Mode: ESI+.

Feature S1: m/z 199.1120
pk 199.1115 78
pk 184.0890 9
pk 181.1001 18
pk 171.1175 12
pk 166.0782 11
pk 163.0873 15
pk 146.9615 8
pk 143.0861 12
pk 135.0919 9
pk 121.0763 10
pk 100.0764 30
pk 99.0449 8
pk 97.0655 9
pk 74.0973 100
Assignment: The ion is C14H15O+. This ion alone may not settle the call. Elutes at 9.4 min.

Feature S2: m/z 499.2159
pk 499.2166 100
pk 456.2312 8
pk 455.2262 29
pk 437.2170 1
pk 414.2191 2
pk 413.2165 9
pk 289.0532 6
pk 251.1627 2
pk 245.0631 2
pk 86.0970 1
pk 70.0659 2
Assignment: Likely formula C22H36O11 ([M+Na]+, ion C22H36NaO11+). Elutes at 9.5 min.

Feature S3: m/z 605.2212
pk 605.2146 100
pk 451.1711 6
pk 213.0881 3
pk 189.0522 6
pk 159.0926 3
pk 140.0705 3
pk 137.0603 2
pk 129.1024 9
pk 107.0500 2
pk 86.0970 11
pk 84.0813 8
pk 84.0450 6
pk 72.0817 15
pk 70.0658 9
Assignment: By mass alone: 159.0926 C10H11N2+, 107.0500 C7H7O+, 86.0970 C5H12N+, 84.0813 C5H10N+, 84.0450 C4H6NO+, 72.0817 C4H10N+, 70.0658 C4H8N+. Possible markers: 159.0926 (tryptophan immonium), 86.0970 (leucine or isoleucine immonium), 84.0813 (lysine or pipecolate immonium). Elutes at 9.5 min.

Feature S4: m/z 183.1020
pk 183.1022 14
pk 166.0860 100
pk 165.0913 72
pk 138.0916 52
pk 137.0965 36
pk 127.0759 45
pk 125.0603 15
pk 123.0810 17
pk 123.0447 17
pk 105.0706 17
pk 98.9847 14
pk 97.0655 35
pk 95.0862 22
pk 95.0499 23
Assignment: Likely formula C10H14O3 ([M+H]+, ion C10H15O3+). Confidence 0.81. Elutes at 9.5 min.
Peak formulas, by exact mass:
  m/z 183.1022 C10H15O3+ precursor
  m/z 165.0913 C10H13O2+ (loss of H2O)
  m/z 137.0965 C9H13O+ (loss of CH2O2)
  m/z 127.0759 C7H11O2+ (loss of C3H4O)
  m/z 125.0603 C7H9O2+ (loss of C3H6O)
  m/z 123.0810 C8H11O+ (loss of C2H4O2)
  m/z 123.0447 C7H7O2+ (loss of C3H8O)
  m/z 105.0706 C8H9+ (loss of C2H6O3)
  m/z 97.0655 C6H9O+ (loss of C4H6O2)
  m/z 95.0862 C7H11+ (loss of C3H4O3)
  m/z 95.0499 C6H7O+ (loss of C4H8O2)

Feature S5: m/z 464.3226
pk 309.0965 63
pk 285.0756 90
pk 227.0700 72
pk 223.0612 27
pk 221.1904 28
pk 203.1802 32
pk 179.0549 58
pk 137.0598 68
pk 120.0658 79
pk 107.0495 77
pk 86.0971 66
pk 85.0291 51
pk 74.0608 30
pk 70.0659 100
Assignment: By mass alone: 120.0658 C4H10NO3+, 107.0495 C7H7O+, 86.0971 C5H12N+, 85.0291 C4H5O2+, 74.0608 C3H8NO+, 70.0659 C4H8N+. Possible markers: 86.0971 (leucine or isoleucine immonium), 70.0659 (proline immonium). Elutes at 9.5 min.

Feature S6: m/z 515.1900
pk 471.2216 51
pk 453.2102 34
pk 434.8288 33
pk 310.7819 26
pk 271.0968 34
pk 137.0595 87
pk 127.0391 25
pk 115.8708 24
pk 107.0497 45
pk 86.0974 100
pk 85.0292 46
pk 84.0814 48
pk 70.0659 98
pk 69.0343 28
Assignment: [2M+Na]+ of C13H14N2O3, probably N-Acetyltryptophan, CC(=O)NC(Cc1c[nH]c2ccccc12)C(=O)O. This ion alone may not settle the call. Confidence 0.71. Elutes at 9.5 min.
Peak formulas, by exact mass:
  m/z 271.0968 C15H12N4Na+
  m/z 127.0391 C6H7O3+
  m/z 107.0497 C7H7O+
  m/z 86.0974 C5H12N+
  m/z 85.0292 C4H5O2+
  m/z 84.0814 C5H10N+
  m/z 70.0659 C4H8N+
  m/z 69.0343 C4H5O+

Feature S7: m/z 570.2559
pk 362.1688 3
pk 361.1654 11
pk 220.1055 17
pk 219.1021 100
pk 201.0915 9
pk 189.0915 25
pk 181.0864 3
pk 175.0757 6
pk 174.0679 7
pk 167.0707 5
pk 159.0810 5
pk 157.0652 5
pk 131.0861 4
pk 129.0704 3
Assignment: Tentatively 5'-Methoxyisolariciresinol 3alpha-O-beta-glucopyranoside, COc1cc2c(cc1O)C(c1cc(OC)c(O)c(OC)c1)C(COC1OC(CO)C(O)C(O)C1O)C(CO)C2 or a related isomer (C27H36O12, [M+NH4]+). Confidence 0.52. Elutes at 9.5 min.
Chance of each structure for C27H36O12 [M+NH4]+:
  5'-Methoxyisolariciresinol 3alpha-O-beta-glucopyranoside, COc1cc2c(cc1O)C(c1cc(OC)c(O)c(OC)c1)C(COC1OC(CO)C(O)C(O)C1O)C(CO)C2, p=17%
  Lyoniside, COc1cc(C2c3c(cc(OC)c(O)c3OC)CC(CO)C2COC2OCC(O)C(O)C2O)cc(OC)c1O, p=13%
  other, p=70%
Peak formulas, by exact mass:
  m/z 219.1021 C13H15O3+
  m/z 201.0915 C13H13O2+
  m/z 189.0915 C12H13O2+
  m/z 175.0757 C11H11O2+
  m/z 167.0707 C9H11O3+
  m/z 159.0810 C11H11O+
  m/z 157.0652 C11H9O+

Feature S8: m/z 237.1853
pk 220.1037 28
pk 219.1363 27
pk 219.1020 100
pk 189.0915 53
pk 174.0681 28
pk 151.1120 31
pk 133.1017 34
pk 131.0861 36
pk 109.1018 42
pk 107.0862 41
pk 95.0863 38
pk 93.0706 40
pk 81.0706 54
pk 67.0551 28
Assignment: Likely formula C15H24O2 ([M+H]+, ion C15H25O2+). Confidence 0.91. Elutes at 9.6 min.
Peak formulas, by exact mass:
  m/z 151.1120 C10H15O+ (loss of C5H10O)
  m/z 133.1017 C10H13+
  m/z 109.1018 C8H13+
  m/z 107.0862 C8H11+
  m/z 95.0863 C7H11+
  m/z 93.0706 C7H9+
  m/z 81.0706 C6H9+
  m/z 67.0551 C5H7+

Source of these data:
Species: Cyrtopodium glutiniferum
Mass spectrometer: Q Exactive Plus
Preparation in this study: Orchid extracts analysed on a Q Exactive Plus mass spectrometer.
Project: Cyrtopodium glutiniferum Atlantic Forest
